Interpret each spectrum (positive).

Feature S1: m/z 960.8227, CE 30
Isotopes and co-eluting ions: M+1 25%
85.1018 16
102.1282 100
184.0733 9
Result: Low-mass fragments fit 102.1282 C6H16N+, 85.1018 C6H13+. No confident formula. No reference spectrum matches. RT 25.6 min.

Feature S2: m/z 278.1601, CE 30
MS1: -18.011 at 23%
57.0343 11 C3H5O+
57.0707 11 C4H9+
97.0653 77 C6H9O+ (loss of C6H15NO5)
101.0601 17 C5H9O2+ (loss of C7H15NO4)
115.0756 100 C6H11O2+ (loss of C6H13NO4)
125.0599 17 C7H9O2+ (loss of C5H15NO4)
149.0232 16 C8H5O3+ (loss of C4H19NO3)
166.0579 12
221.1173 15
222.1205 45
Result: C12H24NO6+; most likely C12H20O6 as [M+NH4]+. No structure assigned. RT 25.7 min.

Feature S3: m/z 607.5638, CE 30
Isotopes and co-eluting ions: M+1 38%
57.0707 95 C4H9+
67.0550 22 C5H7+
71.0862 100 C5H11+
81.0705 50 C6H9+
83.0861 38 C6H11+
85.1017 72 C6H13+
95.0860 77 C7H11+
97.1016 40 C7H13+
109.1015 43 C8H13+
123.1170 22 C9H15+
Result: C39H75O4+; most likely C39H76O5 as [M+H-H2O]+. No structure assigned. Likely class: Glycerolipids. RT 25.9 min.

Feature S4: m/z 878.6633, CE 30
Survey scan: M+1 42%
67.0550 32 C5H7+
71.0863 34 C5H11+
81.0705 68 C6H9+
83.0860 32 C6H11+
85.1018 39 C6H13+
95.0860 55 C7H11+
102.1282 53 C6H16N+
109.1016 31 C8H13+
184.0734 100 C5H15NO4P+
737.6439 52 C49H85O4+ (loss of C2H8NO4P)
Result: Ion formula probably C51H93NO8P+. RT 25.5 min.

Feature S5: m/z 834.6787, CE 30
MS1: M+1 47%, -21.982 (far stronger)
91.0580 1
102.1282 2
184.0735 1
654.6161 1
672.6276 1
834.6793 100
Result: Precursor loses C6H10O5 to 672.6276, C6H12O6 to 654.6161. Low-mass fragments fit 102.1282 C6H16N+. No confident formula. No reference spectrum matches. RT 25.8 min.

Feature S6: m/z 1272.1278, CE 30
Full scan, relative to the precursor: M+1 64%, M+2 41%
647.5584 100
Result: The ion is C78H152NaO10+. This ion alone may not settle the call. Much of the strong signal is not assigned to this ion. RT 25.9 min.

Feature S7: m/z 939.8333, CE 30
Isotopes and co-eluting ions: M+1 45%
102.1282 6 C6H16N+
252.2685 10 C17H34N+
264.2685 100 C18H34N+
282.2792 11 C18H36NO+
Result: Tentatively the lipid HexCer 50:2;O2 (C56H107NO8, [M+NH4]+). RT 25.5 min.

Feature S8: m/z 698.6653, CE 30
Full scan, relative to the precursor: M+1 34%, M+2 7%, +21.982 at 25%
57.0707 4 C4H9+
74.0971 100
Result: Ion formula probably C43H88NO5+. RT 25.9 min.

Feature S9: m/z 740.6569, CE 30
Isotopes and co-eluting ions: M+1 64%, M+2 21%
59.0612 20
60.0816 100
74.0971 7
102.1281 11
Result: Low-mass fragments fit 102.1281 C6H16N+, 74.0971 C4H12N+, 60.0816 C3H10N+, 59.0612 C2H7N2+. No confident formula. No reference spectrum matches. RT 25.6 min.

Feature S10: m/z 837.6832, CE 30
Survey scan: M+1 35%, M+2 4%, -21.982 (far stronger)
81.0705 15 C6H9+
86.0970 34 C5H12N+
95.0860 13 C7H11+
109.1015 10 C8H13+
121.1014 6 C9H13+
146.9818 35 C2H5NaO4P+
149.1325 6 C11H17+
151.0390 7
654.6158 100
778.6082 11 C44H86NNaO6P+ (loss of C3H9N)
Result: Tentatively the lipid SM 42:1;O2 (C47H95N2O6P, [M+Na]+). This ion alone may not settle the call. RT 25.6 min.

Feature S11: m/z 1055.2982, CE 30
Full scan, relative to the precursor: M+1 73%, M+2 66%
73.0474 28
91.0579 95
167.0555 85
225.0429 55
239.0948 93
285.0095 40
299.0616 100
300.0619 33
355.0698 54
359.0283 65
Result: Reads as siloxane background ion. RT 25.4 min.

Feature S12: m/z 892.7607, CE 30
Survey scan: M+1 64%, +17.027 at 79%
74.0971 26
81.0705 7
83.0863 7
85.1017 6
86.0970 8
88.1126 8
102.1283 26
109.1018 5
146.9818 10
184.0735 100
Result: Low-mass fragments fit 109.1018 C8H13+, 102.1283 C6H16N+, 88.1126 C5H14N+, 86.0970 C5H12N+, 85.1017 C6H13+, 83.0863 C6H11+, 81.0705 C6H9+, 74.0971 C4H12N+. No confident formula. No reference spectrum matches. RT 25.4 min.

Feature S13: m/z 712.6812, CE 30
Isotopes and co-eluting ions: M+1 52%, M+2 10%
71.0863 8 C5H11+
88.1126 100
Result: Ion formula probably C44H90NO5+. A better scan would help confirm this. RT 25.9 min.

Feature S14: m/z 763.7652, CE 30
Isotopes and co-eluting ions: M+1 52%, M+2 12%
60.0815 3
85.1017 3
102.1282 56 C6H16N+
184.0733 5
250.2527 4
252.2686 13 C17H34N+
264.2685 100 C18H34N+
278.2842 16 C19H36N+
282.2791 18 C18H36NO+
Result: Likely the lipid Cer 49:2;O2 (C49H95NO3, [M+NH4]+). RT 25.8 min.

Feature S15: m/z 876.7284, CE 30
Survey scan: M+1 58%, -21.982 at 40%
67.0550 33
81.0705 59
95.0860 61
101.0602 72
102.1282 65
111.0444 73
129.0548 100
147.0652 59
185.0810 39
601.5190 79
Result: Low-mass fragments fit 129.0548 C6H9O3+, 111.0444 C6H7O2+, 102.1282 C6H16N+, 101.0602 C5H9O2+, 95.0860 C7H11+, 81.0705 C6H9+, 67.0550 C5H7+. No confident formula. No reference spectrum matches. RT 25.5 min.

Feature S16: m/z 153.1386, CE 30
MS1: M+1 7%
83.0610 1 C4H7N2+ (loss of C5H10)
93.0704 2 C7H9+ (loss of C2H8N2)
111.0808 2
124.0997 1
153.1386 100 C9H17N2+ precursor
Result: Ion formula probably C9H17N2+. RT 25.7 min.

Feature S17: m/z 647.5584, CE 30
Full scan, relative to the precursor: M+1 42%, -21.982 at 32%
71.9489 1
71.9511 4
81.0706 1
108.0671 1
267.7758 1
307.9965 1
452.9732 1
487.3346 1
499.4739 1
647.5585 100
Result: The ion is C39H76NaO5+. This ion alone may not settle the call. RT 25.9 min.

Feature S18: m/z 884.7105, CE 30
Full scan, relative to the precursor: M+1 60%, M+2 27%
86.0970 7 C5H12N+
184.0733 100 C5H15NO4P+
Result: Ion formula probably C51H99NO8P+. Likely class: Glycerophospholipids. RT 25.6 min.

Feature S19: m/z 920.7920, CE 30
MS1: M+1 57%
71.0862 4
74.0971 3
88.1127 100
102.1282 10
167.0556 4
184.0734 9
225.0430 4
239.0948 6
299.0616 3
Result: Low-mass fragments fit 102.1282 C6H16N+, 88.1127 C5H14N+. No confident formula. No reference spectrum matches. RT 25.4 min.

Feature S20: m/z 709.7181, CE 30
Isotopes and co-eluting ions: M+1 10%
59.0611 10 C2H7N2+
60.0816 4
88.1127 75 C5H14N+
102.1281 10 C6H16N+
252.2683 9 C17H34N+
264.2686 100 C18H34N+
282.2790 17 C18H36NO+
632.6331 8 C42H82NO2+ (loss of C3H11NO)
Result: Tentatively the lipid Cer 45:1;O2 (C45H89NO3, [M+NH4]+). RT 25.4 min.

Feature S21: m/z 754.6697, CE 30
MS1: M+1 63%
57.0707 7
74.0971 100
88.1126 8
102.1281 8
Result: Low-mass fragments fit 102.1281 C6H16N+, 88.1126 C5H14N+, 74.0971 C4H12N+, 57.0707 C4H9+. Candidate ion formulas, none certain: C49H88NO4+ 0.75. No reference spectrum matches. RT 25.6 min.

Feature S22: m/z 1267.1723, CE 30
95.0861 14 C7H11+
97.1017 10 C7H13+
109.1016 10 C8H13+
111.1172 6 C8H15+
123.1170 7 C9H15+
137.1325 4
267.2682 12 C18H35O+
341.3049 70 C21H41O3+
607.5659 100
Result: The ion is C78H156NO10+. Likely class: Glycerolipids. This ion alone may not settle the call. RT 25.9 min.

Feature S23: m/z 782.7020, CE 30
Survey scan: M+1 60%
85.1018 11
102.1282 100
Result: Low-mass fragments fit 102.1282 C6H16N+, 85.1018 C6H13+. No confident formula. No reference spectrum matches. RT 25.5 min.

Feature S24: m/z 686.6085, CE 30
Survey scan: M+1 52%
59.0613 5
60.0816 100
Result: Low-mass fragments fit 60.0816 C3H10N+. Candidate ion formulas, none certain: C44H80NO4+ 0.85. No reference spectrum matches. RT 25.7 min.

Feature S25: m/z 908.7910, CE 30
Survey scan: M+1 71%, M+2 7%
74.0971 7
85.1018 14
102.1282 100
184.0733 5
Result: Low-mass fragments fit 102.1282 C6H16N+, 85.1018 C6H13+, 74.0971 C4H12N+. No confident formula. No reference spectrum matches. RT 25.4 min.

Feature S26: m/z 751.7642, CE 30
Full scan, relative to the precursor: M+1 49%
60.0452 21 C2H6NO+
81.0705 7 C6H9+
85.1018 5 C6H13+
88.1126 13 C5H14N+
97.1015 9 C7H13+
102.1282 94 C6H16N+
266.2843 32 C18H36N+
284.2946 46 C18H38NO+
302.3057 16 C18H40NO2+
632.6342 100
Result: Ion formula probably C48H99N2O3+. RT 25.5 min.

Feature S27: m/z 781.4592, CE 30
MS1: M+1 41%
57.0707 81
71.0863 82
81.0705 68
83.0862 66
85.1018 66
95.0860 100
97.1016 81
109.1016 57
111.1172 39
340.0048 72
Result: Low-mass fragments fit 111.1172 C8H15+, 109.1016 C8H13+, 97.1016 C7H13+, 95.0860 C7H11+, 85.1018 C6H13+, 83.0862 C6H11+, 81.0705 C6H9+, 71.0863 C5H11+. No confident formula. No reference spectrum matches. RT 25.8 min.

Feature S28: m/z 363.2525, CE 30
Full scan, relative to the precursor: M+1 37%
57.0707 100 C4H9+
60.0816 3
74.0970 5
102.1282 10
149.0233 72 C8H5O3+
Result: Tentatively Diheptyl phthalate, CCCCCCCOC(=O)c1ccccc1C(=O)OCCCCCCC or a related isomer (C22H34O4, [M+H]+). Likely class: Benzene and substituted derivatives. RT 25.6 min.
Possible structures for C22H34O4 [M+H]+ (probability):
Diisoheptyl phthalate, CC(C)CCCCOC(=O)c1ccccc1C(=O)OCCCCC(C)C: 0.30
Diheptyl phthalate, CCCCCCCOC(=O)c1ccccc1C(=O)OCCCCCCC: 0.13
bis(4,4-dimethylpentyl) benzene-1,2-dicarboxylate, CC(C)(C)CCCOC(=O)c1ccccc1C(=O)OCCCC(C)(C)C: 0.08
bis(2-ethylpentyl) benzene-1,2-dicarboxylate, CCCC(CC)COC(=O)c1ccccc1C(=O)OCC(CC)CCC: 0.05
bis(4-methylhexyl) benzene-1,2-dicarboxylate, CCC(C)CCCOC(=O)c1ccccc1C(=O)OCCCC(C)CC: 0.05
something else: 0.39

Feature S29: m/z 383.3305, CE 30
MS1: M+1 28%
81.0705 15 C6H9+
95.0860 2 C7H11+
107.0495 2 C7H7O+
109.1015 1 C8H13+
135.1168 1 C10H15+
157.1012 3 C12H13+
163.1481 1 C12H19+
247.2419 2 C18H31+ (loss of C9H12O)
365.3204 2 C27H41+ (loss of H2O)
383.3307 100 C27H43O+ precursor
Result: Tentatively 3,5-cholestadien-7-one, CC(C)CCCC(C)C1CCC2C3C(=O)C=C4C=CCCC4(C)C3CCC12C or a related isomer (C27H42O, [M+H]+). Likely class: Steroids and steroid derivatives. RT 25.9 min.
Possible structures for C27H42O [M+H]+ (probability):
3,5-cholestadien-7-one, CC(C)CCCC(C)C1CCC2C3C(=O)C=C4C=CCCC4(C)C3CCC12C: 0.23
CC(C)CCCC(C)C1CCC2C3=CC=C4CC(=O)CCC4(C)C3CCC21C: 0.20
CC(C)CCCC(C)C1CCC2C3=CC(=O)C4CC=CCC4(C)C3CCC21C: 0.06
something else: 0.51

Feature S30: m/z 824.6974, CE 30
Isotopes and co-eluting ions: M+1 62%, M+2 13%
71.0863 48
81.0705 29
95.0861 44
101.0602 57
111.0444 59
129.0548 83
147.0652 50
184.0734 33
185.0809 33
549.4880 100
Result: Low-mass fragments fit 129.0548 C6H9O3+, 111.0444 C6H7O2+, 101.0602 C5H9O2+, 95.0861 C7H11+, 81.0705 C6H9+, 71.0863 C5H11+. No confident formula. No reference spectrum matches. RT 25.4 min.

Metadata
Organism or sample type: Homo sapiens
Mass spectrometer: Thermo Q Exactive Orbitrap
Material: pancreatic cancer cells
Extract: methanol/MTBE/water lipid extraction (upper MTBE phase)
Strain: MiaPaCa-2
This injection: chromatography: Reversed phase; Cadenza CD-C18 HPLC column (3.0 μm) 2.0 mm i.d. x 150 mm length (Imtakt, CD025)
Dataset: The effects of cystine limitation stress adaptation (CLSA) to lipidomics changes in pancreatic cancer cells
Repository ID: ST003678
